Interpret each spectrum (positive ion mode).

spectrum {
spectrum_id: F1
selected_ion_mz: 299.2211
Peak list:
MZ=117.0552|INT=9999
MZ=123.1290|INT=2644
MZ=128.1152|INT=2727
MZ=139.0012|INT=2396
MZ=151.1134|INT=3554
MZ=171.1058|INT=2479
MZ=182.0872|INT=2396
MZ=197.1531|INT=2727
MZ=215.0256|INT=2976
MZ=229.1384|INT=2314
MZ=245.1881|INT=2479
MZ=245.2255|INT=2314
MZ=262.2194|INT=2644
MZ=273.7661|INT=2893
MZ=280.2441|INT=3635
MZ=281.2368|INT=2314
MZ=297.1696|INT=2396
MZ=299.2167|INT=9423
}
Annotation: Losses from the precursor: 3 H2O to 245.1881. Fragments with one fitting formula: 151.1134 C10H15O+. No confident formula. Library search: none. RT 314 s.

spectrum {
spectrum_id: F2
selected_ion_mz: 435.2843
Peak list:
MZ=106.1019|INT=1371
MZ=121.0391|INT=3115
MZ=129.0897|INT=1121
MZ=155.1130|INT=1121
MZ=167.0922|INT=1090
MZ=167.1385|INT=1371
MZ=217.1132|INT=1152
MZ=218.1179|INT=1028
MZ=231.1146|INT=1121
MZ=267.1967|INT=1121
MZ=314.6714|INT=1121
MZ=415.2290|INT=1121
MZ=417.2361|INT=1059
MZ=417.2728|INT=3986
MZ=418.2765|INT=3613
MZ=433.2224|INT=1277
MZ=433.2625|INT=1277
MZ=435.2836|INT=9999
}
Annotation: Losses from the precursor: H2O to 417.2728. No confident formula. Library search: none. RT 316 s.

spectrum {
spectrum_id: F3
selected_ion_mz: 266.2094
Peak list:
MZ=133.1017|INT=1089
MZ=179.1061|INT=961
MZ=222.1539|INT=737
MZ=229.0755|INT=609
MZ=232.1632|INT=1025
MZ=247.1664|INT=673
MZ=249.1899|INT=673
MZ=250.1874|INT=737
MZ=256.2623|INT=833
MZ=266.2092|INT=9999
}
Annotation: Composition C14H29NNaO2+; not identified further. Another ion of the same compound would help confirm this. RT 320 s.

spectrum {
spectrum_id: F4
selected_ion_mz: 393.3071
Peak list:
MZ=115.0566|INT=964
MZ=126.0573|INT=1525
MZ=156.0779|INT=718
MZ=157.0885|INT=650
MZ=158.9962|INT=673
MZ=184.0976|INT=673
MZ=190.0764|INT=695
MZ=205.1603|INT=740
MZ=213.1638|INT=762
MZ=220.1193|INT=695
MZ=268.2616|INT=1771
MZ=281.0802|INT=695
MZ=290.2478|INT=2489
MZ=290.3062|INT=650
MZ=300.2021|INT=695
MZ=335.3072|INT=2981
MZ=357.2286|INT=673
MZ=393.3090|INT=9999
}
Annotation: Tentative composition C21H42N2NaO3+. This scan alone may not settle the call. RT 313 s.

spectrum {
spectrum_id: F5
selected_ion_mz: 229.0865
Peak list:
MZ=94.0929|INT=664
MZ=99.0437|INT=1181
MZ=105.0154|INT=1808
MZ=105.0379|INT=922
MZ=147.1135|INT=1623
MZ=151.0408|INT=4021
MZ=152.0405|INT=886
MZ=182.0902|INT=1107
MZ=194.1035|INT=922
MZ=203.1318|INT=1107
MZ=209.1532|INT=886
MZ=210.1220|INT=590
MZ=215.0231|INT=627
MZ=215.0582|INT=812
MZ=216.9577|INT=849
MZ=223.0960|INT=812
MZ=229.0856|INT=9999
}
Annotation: Losses from the precursor: C6H6 to 151.0408. Main product ions: 151.0408 C8H7O3+, 99.0437 C5H7O2+. [M+H]+ of C14H12O3; a weak lead is oxybenzone, COc1ccc(C(=O)c2ccccc2)c(O)c1 or something close to it. RT 325 s.

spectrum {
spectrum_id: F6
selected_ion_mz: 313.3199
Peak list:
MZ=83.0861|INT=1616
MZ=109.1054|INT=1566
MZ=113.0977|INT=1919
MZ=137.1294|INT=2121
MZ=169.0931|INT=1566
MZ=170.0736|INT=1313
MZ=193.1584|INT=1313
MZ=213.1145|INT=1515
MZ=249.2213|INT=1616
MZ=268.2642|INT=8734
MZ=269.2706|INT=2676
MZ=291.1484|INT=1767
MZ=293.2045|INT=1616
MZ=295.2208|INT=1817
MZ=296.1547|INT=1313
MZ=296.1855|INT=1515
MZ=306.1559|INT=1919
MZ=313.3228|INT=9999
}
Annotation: Losses from the precursor: C2H7N to 268.2642. Tentative composition C19H41N2O+. This scan alone may not settle the call. Some main peaks are unassigned, so the spectrum may be mixed. RT 320 s.

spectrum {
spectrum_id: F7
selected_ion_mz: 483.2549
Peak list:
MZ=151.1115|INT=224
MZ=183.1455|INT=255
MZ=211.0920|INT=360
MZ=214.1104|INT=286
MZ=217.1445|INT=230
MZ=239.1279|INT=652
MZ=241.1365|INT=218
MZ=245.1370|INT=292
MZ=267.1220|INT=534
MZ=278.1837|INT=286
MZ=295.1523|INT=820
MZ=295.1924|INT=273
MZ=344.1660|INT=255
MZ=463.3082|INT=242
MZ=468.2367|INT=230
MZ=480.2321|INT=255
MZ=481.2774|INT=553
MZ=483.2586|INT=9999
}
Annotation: Tentative composition C23H40NaO9+. Another ion of the same compound would help confirm this. RT 308 s.

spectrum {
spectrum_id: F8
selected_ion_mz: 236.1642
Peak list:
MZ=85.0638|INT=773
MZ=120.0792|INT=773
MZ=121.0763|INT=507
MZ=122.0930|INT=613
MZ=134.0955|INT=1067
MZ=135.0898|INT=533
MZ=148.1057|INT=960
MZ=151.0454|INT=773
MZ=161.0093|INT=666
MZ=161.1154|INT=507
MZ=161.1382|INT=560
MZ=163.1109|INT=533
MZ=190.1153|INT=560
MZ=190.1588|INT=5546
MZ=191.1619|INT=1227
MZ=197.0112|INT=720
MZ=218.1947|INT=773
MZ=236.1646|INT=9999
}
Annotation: Losses from the precursor: CH2O2 to 190.1588. Fragments: 190.1588 C13H20N+, 134.0955 C9H12N+, 120.0792 C8H10N+, 85.0638 C5H9O+. Likely formula C14H21NO2 ([M+H]+, ion C14H22NO2+). Likely class: Carboxylic acids and derivatives. RT 310 s.
Structure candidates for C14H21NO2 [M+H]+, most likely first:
  2-(pentylamino)-3-phenylpropanoic acid, CCCCCNC(Cc1ccccc1)C(=O)O, p=0.46
  none of these, p=0.54

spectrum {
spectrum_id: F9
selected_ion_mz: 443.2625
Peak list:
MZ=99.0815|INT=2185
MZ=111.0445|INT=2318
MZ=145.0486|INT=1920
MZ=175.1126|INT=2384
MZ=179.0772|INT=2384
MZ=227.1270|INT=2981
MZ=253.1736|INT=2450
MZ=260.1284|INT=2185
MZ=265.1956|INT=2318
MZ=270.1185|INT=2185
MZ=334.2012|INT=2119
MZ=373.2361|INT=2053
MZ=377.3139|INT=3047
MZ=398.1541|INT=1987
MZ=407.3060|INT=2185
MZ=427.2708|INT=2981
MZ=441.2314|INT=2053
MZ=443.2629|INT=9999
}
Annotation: Tentative composition C23H39O8+. Another ion of the same compound would help confirm this. RT 308 s.

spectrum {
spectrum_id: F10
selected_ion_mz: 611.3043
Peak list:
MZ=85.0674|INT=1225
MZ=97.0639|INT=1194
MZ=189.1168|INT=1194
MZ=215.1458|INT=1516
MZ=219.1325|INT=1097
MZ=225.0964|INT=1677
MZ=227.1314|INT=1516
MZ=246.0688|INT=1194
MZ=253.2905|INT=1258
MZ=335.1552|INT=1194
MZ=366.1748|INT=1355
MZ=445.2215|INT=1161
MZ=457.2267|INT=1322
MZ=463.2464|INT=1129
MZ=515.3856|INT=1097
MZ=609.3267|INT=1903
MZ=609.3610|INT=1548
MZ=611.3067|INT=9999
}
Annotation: Composition C29H48NaO12+; not identified further. Another ion of the same compound would help confirm this. RT 302 s.

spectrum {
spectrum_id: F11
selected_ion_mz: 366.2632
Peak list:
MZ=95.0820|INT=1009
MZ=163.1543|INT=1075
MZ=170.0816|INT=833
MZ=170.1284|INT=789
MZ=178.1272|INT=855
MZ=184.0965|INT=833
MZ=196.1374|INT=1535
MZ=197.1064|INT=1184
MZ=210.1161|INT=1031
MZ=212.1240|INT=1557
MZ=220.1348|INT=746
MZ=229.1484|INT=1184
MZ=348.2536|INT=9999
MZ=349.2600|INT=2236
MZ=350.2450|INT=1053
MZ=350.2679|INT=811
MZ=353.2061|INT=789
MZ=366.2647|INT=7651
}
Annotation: Losses from the precursor: H2O to 348.2536. Fragments: 348.2536 C21H34NO3+, 220.1348 C13H18NO2+, 184.0965 C9H14NO3+, 170.0816 C8H12NO3+. Tentative composition C21H36NO4+. RT 301 s.

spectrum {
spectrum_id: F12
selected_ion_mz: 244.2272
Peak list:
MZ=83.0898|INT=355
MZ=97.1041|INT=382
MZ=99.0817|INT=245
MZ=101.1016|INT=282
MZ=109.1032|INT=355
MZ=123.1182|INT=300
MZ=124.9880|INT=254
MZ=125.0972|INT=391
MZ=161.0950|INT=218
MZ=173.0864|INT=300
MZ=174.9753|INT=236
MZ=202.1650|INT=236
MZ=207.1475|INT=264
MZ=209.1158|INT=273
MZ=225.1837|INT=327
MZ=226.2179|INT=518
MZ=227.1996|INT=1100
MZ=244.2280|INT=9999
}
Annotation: Losses from the precursor: NH3 to 227.1996, H2O to 226.2179. Peaks explained: 227.1996 C14H27O2+, 226.2179 C14H28NO+, 125.0972 C8H13O+, 123.1182 C9H15+, 99.0817 C6H11O+. Likely formula C14H29NO2 ([M+H]+, ion C14H30NO2+). RT 318 s.

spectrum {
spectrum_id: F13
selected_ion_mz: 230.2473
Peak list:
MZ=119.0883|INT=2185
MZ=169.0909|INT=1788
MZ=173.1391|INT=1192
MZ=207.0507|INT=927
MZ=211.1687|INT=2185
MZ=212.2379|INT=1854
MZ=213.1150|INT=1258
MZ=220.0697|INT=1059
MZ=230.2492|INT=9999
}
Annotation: Losses from the precursor: H2O to 212.2379. Tentative composition C14H32NO+. This scan alone may not settle the call. RT 300 s.

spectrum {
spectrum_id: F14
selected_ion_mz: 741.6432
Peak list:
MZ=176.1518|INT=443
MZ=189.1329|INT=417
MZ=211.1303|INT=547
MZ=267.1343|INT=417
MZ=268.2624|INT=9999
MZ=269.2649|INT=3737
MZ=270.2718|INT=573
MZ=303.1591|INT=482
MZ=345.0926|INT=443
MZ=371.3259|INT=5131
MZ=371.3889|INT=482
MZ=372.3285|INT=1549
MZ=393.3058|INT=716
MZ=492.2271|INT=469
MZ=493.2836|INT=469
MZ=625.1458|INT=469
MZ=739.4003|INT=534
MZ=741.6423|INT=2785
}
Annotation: Assigned ions: 371.3889 C24H51O2+, 371.3259 C21H43N2O3+, 268.2624 C17H34NO+, 211.1303 C7H19N2O5+. Tentative composition C42H85N4O6+. RT 314 s.

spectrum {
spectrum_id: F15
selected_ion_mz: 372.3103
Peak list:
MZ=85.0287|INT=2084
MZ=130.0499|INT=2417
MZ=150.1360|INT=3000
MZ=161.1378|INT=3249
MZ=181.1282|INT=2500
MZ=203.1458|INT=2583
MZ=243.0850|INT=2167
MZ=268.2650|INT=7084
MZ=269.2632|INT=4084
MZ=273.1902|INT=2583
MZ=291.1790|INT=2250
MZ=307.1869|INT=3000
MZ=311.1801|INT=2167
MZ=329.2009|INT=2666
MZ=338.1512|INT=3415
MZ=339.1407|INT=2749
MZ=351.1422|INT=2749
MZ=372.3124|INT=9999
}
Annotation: Tentative composition C21H42NO4+. This scan alone may not settle the call. Some main peaks are unassigned, so the spectrum may be mixed. RT 333 s.

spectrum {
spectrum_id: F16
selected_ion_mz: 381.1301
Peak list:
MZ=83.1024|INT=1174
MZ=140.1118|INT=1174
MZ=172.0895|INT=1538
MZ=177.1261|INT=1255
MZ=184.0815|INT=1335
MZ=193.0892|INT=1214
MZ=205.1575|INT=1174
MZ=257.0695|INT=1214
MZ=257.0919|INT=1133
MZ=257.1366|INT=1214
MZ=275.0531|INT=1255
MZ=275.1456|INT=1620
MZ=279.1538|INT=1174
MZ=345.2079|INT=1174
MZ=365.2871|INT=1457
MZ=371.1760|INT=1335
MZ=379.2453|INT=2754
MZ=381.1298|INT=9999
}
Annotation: Tentative composition C20H22NaO6+. Another ion of the same compound would help confirm this. Some main peaks are unassigned, so the spectrum may be mixed. RT 326 s.

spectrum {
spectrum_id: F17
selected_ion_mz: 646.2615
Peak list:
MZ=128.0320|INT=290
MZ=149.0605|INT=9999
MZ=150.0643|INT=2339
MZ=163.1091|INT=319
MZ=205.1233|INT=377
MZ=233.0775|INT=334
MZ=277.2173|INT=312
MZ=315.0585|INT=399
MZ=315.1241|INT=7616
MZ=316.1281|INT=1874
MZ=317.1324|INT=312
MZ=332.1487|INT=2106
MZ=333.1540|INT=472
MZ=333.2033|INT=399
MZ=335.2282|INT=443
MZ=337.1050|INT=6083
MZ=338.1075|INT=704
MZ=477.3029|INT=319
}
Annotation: Tentatively Diethylene glycol dibenzoate, O=C(OCCOCCOC(=O)c1ccccc1)c1ccccc1 (C18H18O5, [2M+NH4]+). Another ion of the same compound would help confirm this. RT 323 s.

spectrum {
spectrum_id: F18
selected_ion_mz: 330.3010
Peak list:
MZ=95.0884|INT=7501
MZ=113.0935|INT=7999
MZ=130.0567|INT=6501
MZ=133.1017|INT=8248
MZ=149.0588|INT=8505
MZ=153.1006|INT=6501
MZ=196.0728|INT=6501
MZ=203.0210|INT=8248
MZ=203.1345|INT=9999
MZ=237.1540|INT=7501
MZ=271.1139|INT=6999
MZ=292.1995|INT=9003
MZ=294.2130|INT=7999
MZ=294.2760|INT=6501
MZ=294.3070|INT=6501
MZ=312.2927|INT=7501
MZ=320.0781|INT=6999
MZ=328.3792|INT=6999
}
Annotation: Losses from the precursor: H2O to 312.2927. Tentative composition C19H40NO3+. This scan alone may not settle the call. Some main peaks are unassigned, so the spectrum may be mixed. RT 307 s.

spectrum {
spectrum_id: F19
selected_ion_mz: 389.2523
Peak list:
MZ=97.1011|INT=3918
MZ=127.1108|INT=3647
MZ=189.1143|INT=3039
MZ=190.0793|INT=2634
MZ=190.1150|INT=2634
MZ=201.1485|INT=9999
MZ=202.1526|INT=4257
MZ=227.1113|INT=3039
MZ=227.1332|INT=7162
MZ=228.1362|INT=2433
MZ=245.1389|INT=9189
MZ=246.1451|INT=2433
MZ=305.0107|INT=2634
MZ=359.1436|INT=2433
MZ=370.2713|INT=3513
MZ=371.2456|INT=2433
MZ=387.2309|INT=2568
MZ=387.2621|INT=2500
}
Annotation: Losses from the precursor: H2O to 371.2456. Composition C20H37O7+; not identified further. This scan alone may not settle the call. RT 327 s.

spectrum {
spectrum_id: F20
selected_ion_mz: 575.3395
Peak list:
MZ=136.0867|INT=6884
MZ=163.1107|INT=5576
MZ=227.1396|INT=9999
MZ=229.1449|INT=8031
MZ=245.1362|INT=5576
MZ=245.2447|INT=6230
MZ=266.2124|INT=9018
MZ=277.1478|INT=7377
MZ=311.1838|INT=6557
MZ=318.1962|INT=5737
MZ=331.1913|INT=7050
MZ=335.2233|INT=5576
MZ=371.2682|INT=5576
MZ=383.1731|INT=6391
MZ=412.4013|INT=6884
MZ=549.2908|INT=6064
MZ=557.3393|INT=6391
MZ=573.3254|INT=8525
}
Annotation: Tentative composition C29H51O11+. This scan alone may not settle the call. Some main peaks are unassigned, so the spectrum may be mixed. RT 319 s.

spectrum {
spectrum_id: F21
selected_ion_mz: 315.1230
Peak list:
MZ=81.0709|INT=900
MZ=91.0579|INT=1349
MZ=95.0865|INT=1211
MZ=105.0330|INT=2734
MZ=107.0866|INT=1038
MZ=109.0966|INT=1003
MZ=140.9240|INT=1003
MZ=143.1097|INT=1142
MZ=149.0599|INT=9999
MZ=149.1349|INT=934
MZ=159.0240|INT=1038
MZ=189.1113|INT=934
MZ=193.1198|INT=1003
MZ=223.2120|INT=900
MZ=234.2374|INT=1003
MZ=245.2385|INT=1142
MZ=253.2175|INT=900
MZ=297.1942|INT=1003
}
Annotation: Main product ions: 149.0599 C9H9O2+, 107.0866 C8H11+, 105.0330 C7H5O+, 95.0865 C7H11+, 81.0709 C6H9+. Tentatively Diethylene glycol dibenzoate, O=C(OCCOCCOC(=O)c1ccccc1)c1ccccc1 (C18H18O5, [M+H]+). RT 327 s.
Structure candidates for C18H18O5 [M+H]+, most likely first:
  Diethylene glycol dibenzoate, O=C(OCCOCCOC(=O)c1ccccc1)c1ccccc1, p=0.54
  none of these, p=0.46

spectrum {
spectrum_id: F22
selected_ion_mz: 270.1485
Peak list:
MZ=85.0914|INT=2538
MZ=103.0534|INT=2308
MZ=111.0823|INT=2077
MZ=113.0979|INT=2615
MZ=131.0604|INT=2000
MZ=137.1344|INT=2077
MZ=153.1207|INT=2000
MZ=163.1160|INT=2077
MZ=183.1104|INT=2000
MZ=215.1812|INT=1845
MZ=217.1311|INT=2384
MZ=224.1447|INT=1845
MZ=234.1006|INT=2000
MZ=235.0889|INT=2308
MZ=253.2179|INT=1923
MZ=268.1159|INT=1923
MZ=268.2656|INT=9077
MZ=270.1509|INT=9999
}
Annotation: Losses from the precursor: CH2O2 to 224.1447. Tentative composition C17H20NO2+. This scan alone may not settle the call. Some main peaks are unassigned, so the spectrum may be mixed. RT 312 s.

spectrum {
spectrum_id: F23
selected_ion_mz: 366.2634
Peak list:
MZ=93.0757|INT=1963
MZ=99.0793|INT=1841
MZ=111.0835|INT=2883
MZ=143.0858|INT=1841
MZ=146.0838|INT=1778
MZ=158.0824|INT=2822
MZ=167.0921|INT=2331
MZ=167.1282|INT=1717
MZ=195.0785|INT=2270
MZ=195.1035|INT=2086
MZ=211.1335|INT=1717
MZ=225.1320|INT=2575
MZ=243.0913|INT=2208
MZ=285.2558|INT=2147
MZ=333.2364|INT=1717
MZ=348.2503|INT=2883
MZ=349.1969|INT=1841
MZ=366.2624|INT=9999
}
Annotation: Tentative composition C21H36NO4+. This scan alone may not settle the call. RT 331 s.

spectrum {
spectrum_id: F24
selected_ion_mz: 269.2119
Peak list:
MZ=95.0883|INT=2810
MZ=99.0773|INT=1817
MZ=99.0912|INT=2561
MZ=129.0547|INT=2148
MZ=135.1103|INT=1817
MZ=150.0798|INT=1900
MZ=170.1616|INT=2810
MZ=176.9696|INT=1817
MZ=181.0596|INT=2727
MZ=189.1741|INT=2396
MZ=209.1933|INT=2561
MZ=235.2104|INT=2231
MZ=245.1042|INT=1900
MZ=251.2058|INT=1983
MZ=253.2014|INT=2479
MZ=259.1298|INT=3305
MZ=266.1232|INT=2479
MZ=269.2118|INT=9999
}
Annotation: Possibly a dimer of the ion at 135.1103. Losses from the precursor: C2H4O2 to 209.1933. No confident formula. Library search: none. RT 328 s.

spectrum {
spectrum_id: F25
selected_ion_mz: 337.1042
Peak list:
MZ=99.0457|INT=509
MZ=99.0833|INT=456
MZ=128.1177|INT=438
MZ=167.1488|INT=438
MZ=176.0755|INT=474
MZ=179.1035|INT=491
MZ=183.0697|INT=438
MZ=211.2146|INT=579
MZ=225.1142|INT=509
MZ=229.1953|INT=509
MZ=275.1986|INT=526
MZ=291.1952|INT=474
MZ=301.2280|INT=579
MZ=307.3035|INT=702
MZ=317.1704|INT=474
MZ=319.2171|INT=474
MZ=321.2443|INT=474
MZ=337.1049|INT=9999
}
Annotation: Composition C18H18NaO5+; not identified further. Another ion of the same compound would help confirm this. RT 327 s.

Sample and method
Species: Homo sapiens
Instrument: maXis
Preparation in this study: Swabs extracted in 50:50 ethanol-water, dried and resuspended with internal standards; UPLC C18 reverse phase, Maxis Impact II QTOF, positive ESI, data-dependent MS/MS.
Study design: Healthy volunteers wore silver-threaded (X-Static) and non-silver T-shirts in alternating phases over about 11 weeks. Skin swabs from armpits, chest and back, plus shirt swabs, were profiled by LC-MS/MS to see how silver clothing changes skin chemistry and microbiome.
Clinical group: healthy
Material: skin swab, upper back
Time: Week 10
Method: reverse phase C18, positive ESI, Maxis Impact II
Dataset: Lululemon clothes study
